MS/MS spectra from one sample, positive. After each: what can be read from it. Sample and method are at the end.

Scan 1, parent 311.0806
{65.0389 [13] 92.0486 [190](C6H6N+) 93.0531 [24] 108.0434 [377](C6H6NO+) 109.0452 [21] 127.0495 [38] 141.0524 [41] 154.0602 [97](C6H8N3O2+) 155.0676 [68] 156.0106 [379](C6H6NO2S+) 156.0761 [999](C6H10N3O2+) 157.0141 [30] 157.0486 [14] 157.0784 [68] 158.0063 [17] 173.0576 [103](C9H7N3O+•) 174.0613 [14] 218.0226 [85](C6H8N3O4S+ loss of C6H7N) 230.0790 [44] 245.1026 [111](C12H13N4O2+ loss of H2O2S) 246.1048 [13] 311.0801 [152](precursor)}
What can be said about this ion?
[M+H]+ of C12H14N4O4S, probably Sulfadimethoxine, COc1cc(NS(=O)(=O)c2ccc(N)cc2)nc(OC)n1. It comes off at 3.9 min.
Candidates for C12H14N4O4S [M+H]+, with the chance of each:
  Sulfadimethoxine, COc1cc(NS(=O)(=O)c2ccc(N)cc2)nc(OC)n1: 79%
  sulphamoprine, COc1cc(OC)nc(NS(=O)(=O)c2ccc(N)cc2)n1: 9%
  Sulfadoxine, COc1ncnc(NS(=O)(=O)c2ccc(N)cc2)c1OC: 5%
  other: 7%

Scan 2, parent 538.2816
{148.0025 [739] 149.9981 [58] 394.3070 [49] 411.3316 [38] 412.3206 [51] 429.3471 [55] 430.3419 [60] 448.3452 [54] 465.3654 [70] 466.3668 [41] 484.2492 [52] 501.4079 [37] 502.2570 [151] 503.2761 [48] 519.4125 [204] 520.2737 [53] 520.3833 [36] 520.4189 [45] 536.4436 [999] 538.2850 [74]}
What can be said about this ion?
The ion is C26H45NNaO7S+. It comes off at 4.0 min.

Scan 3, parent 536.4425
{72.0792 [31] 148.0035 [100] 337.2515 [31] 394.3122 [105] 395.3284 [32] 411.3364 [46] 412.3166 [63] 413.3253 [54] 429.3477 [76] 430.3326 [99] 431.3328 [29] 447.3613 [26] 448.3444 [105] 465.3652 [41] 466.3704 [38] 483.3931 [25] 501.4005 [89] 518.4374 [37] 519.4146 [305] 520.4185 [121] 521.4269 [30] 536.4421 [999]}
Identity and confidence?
C31H58N3O4+; most likely C31H57N3O4 as [M+H]+. No structure assigned. It comes off at 4.0 min.

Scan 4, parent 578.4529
{430.3314 [33](C30H42N2+•) 448.3430 [157](C30H44N2O+•) 449.3444 [69] 542.4438 [31] 560.4440 [63] 561.4572 [27] 578.4528 [999](precursor)}
Identity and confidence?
Ion formula probably C33H60N3O5+. It comes off at 4.0 min.
Candidates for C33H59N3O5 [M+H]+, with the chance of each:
  CC(=O)NCCCCNCCCNC(=O)CCC(C)C1CCC2C3C(O)C(O)C4CC(O)CCC4(C)C3CCC12C: 20%
  N-acetyl-spermidine-CA, CC(=O)NCCCCNCCCNC(=O)CCC(C)C1CCC2C3C(O)CC4CC(O)CCC4(C)C3CC(O)C12C: 4%
  CC(=O)NCCCNCCCCNC(=O)CCC(C)C1CCC2C3C(O)CC4CC(O)CCC4(C)C3CC(O)C12C (in silico): 3%
  other: 73%

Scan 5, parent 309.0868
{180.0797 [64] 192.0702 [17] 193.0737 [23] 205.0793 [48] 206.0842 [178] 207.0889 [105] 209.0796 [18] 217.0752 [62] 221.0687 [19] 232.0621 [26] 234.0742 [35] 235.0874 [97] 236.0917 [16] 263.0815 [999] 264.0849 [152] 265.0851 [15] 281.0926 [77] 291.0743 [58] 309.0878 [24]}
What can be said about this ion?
Ion formula probably C17H13N2O4+. The call may need more than this one scan. It comes off at 4.1 min.

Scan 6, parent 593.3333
{271.1448 [15] 285.1593 [17] 343.1653 [663](C22H21N3O+•) 344.1723 [999](C19H24N2O4+•) 345.1758 [210] 346.1787 [26] 466.2322 [18] 467.2399 [16] 468.2496 [181](C31H34NO3+) 469.2559 [155](C28H37O6+) 470.2593 [48] 591.3160 [50] 593.3328 [312](precursor)}
Identity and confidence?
C33H45N4O6+; most likely C33H44N4O6 as [M+H]+. No structure assigned. Class: Tetrapyrroles and derivatives. It comes off at 4.1 min.
Candidates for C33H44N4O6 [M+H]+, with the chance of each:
  CCC1=C(C)C(=O)NC1CC1=NC(=Cc2[nH]c(CC3NC(=O)C(CC)C3C)c(C)c2CCC(=O)O)C(CCC(=O)O)=C1C (in silico): 12%
  CCC=C(C)C(Cc1[nH]c(C=C2N=C(CC3NC(=O)C(C)=C3CC)C(C)=C2CCC(=O)O)c(CCC(=O)O)c1C)NC=O: 4%
  other: 84%

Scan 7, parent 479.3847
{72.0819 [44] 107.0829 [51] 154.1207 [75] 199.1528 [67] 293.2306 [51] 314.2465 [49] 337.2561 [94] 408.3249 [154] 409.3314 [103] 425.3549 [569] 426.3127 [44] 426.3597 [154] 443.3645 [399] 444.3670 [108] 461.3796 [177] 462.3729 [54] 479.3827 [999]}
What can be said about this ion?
Ion formula probably C28H51N2O4+. The call may need more than this one scan. It comes off at 4.4 min.

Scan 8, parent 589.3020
{299.1384 [207](C17H19N2O3+) 300.1438 [74] 301.1569 [43](C22H21O+) 333.1807 [32] 346.1900 [72](C22H24N3O+) 347.1940 [38] 348.2069 [156](C24H28O2+•) 349.2123 [43] 392.1957 [79](C23H26N3O3+) 393.2011 [26] 405.2040 [84](C26H29O4+) 406.2140 [133](C29H28NO+) 407.2082 [46](C28H27N2O+) 421.2368 [133](C28H29N4+) 422.2440 [56] 447.2117 [63] 464.2172 [738] 465.2243 [551](C28H33O6+) 466.2333 [999] 467.2363 [242] 509.3218 [27] 589.3032 [182](precursor)}
What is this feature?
C33H41N4O6+; most likely C33H40N4O6 as [M+H]+. No structure assigned. Class: Tetrapyrroles and derivatives. It comes off at 4.6 min.
Candidates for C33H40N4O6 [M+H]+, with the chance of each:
  CC=C1C(=CC2=NC(=Cc3[nH]c(CC4NC(=O)C(CC)=C4C)c(C)c3CCC(=O)O)C(CCC(=O)O)=C2C)NC(=O)C1C (in silico): 13%
  other: 87%

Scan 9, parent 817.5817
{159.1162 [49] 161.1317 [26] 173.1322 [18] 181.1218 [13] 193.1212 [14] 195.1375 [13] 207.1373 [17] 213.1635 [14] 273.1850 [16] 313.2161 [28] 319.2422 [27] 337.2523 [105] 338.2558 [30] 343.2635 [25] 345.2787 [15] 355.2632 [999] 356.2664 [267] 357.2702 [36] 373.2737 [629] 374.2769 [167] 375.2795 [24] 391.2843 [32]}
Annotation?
The ion is C48H81O10+. A better scan would help confirm this. It comes off at 4.8 min.

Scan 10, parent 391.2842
{107.0837 [189] 109.1003 [193](C8H13+) 119.0845 [173](C9H11+) 121.0994 [176] 131.0851 [141](C10H11+) 133.1010 [197](C10H13+) 135.1163 [218](C10H15+) 145.1003 [200](C11H13+) 147.1157 [419](C11H15+) 149.1315 [202](C11H17+) 159.1167 [650](C12H15+) 161.1307 [441](C12H17+) 173.1324 [222](C13H17+) 175.1481 [191](C13H19+) 177.1267 [177](C12H17O+) 185.1309 [233](C14H17+) 195.1348 [142] 199.1477 [241](C15H19+) 213.1639 [293] 337.2520 [241](C24H33O+ loss of 3 H2O) 355.2628 [999] 356.2679 [255]}
What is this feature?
C24H39O4+; most likely C24H38O4 as [M+H]+. No structure assigned. It comes off at 4.8 min.
Candidates, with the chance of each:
  CC(CCC(=O)O)C1CCC2C3CC(=O)C4CC(O)CCC4(C)C3CCC12C as [M+H]+: 16%
  3beta,7beta-Dihydroxychol-5-en-24-oic Acid, CC(CCC(=O)O)C1CCC2C3C(O)C=C4CC(O)CCC4(C)C3CCC12C as [M+H]+: 6%
  Muricholic acid, CC(CCC(=O)O)C1CCC2C3C(O)C(O)C4CC(O)CCC4(C)C3CCC12C as [M+H-H2O]+: 4%
  12alpha-hydroxy-3-oxo-5beta-cholan-24-oate, CC(CCC(=O)O)C1CCC2C3CCC4CC(=O)CCC4(C)C3CC(O)C12C as [M+H]+: 4%
  other: 70%

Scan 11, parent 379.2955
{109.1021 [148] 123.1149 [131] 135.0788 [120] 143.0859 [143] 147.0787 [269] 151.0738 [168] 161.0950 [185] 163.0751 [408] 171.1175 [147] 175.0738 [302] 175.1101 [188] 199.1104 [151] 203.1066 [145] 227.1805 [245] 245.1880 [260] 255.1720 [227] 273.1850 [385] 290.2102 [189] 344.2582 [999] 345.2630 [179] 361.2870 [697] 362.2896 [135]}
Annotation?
Ion formula probably C22H39N2O3+. It comes off at 4.9 min.

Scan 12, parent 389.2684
{133.1003 [218](C10H13+) 145.1010 [209](C11H13+) 157.1003 [296](C12H13+) 159.1149 [261](C12H15+) 169.1003 [245](C13H13+) 171.1164 [200](C13H15+) 185.1311 [212](C14H17+) 197.1308 [302](C15H17+) 199.1479 [278](C15H19+) 209.1306 [248](C16H17+) 211.1479 [190](C16H19+) 225.1627 [208](C17H21+) 227.1419 [270](C16H19O+) 235.1473 [225] 245.1542 [310] 253.1582 [239] 317.2252 [390](C24H29+ loss of H8O4) 335.2360 [768](C24H31O+ loss of 3 H2O) 336.2399 [232] 353.2482 [999] 354.2525 [213] 371.2579 [284]}
What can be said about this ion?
The ion is C24H37O4+. Class: Steroids and steroid derivatives. It comes off at 4.9 min.

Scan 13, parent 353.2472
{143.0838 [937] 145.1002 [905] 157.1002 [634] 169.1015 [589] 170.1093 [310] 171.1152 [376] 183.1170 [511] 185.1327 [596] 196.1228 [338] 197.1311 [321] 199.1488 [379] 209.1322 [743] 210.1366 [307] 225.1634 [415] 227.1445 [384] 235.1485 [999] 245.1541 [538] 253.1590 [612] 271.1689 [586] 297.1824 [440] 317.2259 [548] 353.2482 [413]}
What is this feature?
The ion is C24H33O2+. A better scan would help confirm this. It comes off at 4.9 min.

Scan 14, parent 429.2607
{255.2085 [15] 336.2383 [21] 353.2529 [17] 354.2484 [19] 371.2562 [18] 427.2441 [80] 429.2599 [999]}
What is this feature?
The ion is C24H38NaO5+. It comes off at 4.9 min.

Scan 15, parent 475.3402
{119.0842 [54](C9H11+) 121.0977 [83] 133.0980 [61] 147.1161 [57](C11H15+) 149.1328 [49] 159.1179 [97] 173.1317 [57](C13H17+) 177.1627 [145](C13H21+) 178.1674 [68] 187.1430 [59] 189.1637 [57](C14H21+) 215.1745 [53] 235.1667 [48] 355.2606 [80](C24H35O2+) 429.2391 [61] 431.2778 [999](C26H39O5+ loss of C3H8) 432.2809 [361] 433.2861 [98] 447.2415 [85] 449.2910 [46] 465.2475 [48] 473.2644 [65]}
What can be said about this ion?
C29H47O5+; most likely C29H46O5 as [M+H]+. No structure assigned. A better scan would help confirm this. It comes off at 5.0 min.

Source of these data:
Sample origin: Mus musculus
Mass spectrometer: maXis
Study design: Mice expressing Cre in ChAT or TH neurons were given DREADD stimulation or control injections, and fecal pellets (before and after injection) and cecal content were profiled by metabolomics. The design compares activated versus control mice, across time and gut site.
Run details: genotype: ChAT-Cre; time: pre-injection day 1; treatment: control (no stimulation); method: C18 UHPLC maXis positive; latitude and longitude as deposited: 34.15 N, 118.14 W; material: fecal pellet; extract: 50% methanol
Title: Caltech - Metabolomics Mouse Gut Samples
Keywords: mouse, fecal, cecum
